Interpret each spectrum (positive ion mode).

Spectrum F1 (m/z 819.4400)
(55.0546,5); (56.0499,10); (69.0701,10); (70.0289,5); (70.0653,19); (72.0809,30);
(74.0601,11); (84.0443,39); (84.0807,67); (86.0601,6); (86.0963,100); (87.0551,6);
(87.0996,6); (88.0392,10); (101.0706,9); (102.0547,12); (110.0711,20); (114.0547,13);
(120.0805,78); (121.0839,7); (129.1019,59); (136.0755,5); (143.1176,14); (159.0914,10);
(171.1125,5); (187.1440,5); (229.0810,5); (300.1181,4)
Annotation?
Unassigned. Observed at 2.4 min.

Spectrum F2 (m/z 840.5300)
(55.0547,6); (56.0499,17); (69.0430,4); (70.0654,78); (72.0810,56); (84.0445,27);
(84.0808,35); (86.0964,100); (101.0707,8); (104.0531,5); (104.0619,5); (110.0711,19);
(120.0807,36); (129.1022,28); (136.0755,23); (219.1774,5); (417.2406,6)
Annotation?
Unassigned. Observed at 2.7 min.

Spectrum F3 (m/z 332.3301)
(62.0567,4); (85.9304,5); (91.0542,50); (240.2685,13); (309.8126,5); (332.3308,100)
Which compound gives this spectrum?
Likely Benzyl-dimethyl-tetradecylammonium, CCCCCCCCCCCCCC[N+](C)(C)Cc1ccccc1 or a close isomer (C23H42N, [M]+). Likely class: Benzene and substituted derivatives. Observed at 10.5 min.
Candidates, with the chance of each: Benzyl-dimethyl-tetradecylammonium, CCCCCCCCCCCCCC[N+](C)(C)Cc1ccccc1 as [M]+: 48% | Piptamine(antibiotic), CCCCCCCCCCCCCCCN(C)Cc1ccccc1 as [M+H]+: 7% | N-benzylhexadecan-1-amine, CCCCCCCCCCCCCCCCNCc1ccccc1 as [M+H]+: 4% | other: 41%
Peaks: 332.3308: C23H42N+ (precursor) | 240.2685: C16H34N+ | 91.0542: C7H7+

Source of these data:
MS platform: Q Exactive
Run type: blank
Dataset: ABX 3D Mouse Plates 22-28
Tags: 3DMouse
